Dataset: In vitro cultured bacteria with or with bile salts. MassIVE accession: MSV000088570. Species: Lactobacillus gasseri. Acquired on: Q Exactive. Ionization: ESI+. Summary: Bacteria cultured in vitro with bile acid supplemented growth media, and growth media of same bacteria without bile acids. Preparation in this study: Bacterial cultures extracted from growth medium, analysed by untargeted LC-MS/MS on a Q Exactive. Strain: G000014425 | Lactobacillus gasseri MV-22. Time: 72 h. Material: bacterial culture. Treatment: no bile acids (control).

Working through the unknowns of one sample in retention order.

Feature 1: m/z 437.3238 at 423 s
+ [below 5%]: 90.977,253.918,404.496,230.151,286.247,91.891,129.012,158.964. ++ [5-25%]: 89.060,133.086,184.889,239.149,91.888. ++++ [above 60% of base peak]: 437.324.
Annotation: Ion C24H46NaO5+, likely [M+Na]+ of C24H46O5; structure open.

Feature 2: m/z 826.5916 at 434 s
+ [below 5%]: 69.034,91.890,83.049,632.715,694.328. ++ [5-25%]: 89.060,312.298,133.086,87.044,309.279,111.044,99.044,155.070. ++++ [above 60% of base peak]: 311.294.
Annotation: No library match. No confident formula. Low-mass fragments fit 155.070 C8H11O3+, 133.086 C6H13O3+, 111.044 C6H7O2+, 99.044 C5H7O2+, 89.060 C4H9O2+, 87.044 C4H7O2+. Possible markers: 89.060 (polyethylene glycol unit).

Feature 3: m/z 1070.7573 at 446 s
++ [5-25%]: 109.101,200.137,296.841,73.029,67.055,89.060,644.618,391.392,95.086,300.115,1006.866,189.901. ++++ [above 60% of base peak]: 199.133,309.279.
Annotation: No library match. No confident formula. Low-mass fragments fit 109.101 C8H13+, 95.086 C7H11+, 89.060 C4H9O2+, 73.029 C3H5O2+, 67.055 C5H7+.

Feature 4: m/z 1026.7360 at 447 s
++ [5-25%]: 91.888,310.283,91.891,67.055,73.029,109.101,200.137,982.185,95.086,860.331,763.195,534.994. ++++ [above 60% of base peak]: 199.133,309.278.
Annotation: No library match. No confident formula. Low-mass fragments fit 109.101 C8H13+, 95.086 C7H11+, 73.029 C3H5O2+, 67.055 C5H7+.

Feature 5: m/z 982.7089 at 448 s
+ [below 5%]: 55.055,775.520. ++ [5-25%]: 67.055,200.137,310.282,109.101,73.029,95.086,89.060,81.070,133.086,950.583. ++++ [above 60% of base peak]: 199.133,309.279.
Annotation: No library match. No confident formula. Low-mass fragments fit 133.086 C6H13O3+, 109.101 C8H13+, 95.086 C7H11+, 89.060 C4H9O2+, 81.070 C6H9+, 73.029 C3H5O2+, 67.055 C5H7+.

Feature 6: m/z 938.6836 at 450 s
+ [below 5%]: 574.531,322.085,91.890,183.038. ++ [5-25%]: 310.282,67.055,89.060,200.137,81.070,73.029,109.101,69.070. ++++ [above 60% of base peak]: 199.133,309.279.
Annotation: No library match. No confident formula. Low-mass fragments fit 109.101 C8H13+, 89.060 C4H9O2+, 81.070 C6H9+, 73.029 C3H5O2+, 69.070 C5H9+, 67.055 C5H7+.

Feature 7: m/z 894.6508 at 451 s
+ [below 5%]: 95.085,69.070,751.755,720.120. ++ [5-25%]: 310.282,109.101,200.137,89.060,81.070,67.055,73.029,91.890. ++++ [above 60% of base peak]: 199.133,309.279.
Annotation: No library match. No confident formula. Low-mass fragments fit 109.101 C8H13+, 89.060 C4H9O2+, 81.070 C6H9+, 73.029 C3H5O2+, 67.055 C5H7+.

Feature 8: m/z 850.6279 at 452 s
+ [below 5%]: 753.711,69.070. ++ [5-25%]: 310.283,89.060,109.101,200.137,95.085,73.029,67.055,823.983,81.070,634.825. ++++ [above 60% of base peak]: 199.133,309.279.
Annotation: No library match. No confident formula. Low-mass fragments fit 109.101 C8H13+, 95.085 C7H11+, 89.060 C4H9O2+, 81.070 C6H9+, 73.029 C3H5O2+, 67.055 C5H7+.

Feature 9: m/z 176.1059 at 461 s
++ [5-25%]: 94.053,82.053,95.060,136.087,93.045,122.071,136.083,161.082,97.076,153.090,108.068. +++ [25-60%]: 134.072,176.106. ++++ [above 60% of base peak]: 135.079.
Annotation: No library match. No confident formula. Low-mass fragments fit 161.082 C8H9N4+, 136.087 C7H10N3+, 134.072 C7H8N3+, 122.071 C6H8N3+.

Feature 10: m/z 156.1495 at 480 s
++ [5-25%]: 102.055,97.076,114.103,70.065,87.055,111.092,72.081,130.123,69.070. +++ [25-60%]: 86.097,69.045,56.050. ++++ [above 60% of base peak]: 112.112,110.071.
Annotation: Ion C8H18N3+, likely [M+H]+ of C8H17N3; structure open. (p = 0.82)

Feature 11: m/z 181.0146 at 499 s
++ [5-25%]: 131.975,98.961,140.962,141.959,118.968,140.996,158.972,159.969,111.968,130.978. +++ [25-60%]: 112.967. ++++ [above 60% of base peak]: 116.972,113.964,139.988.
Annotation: Likely inorganic or metal-containing ion. (p = 0.80)
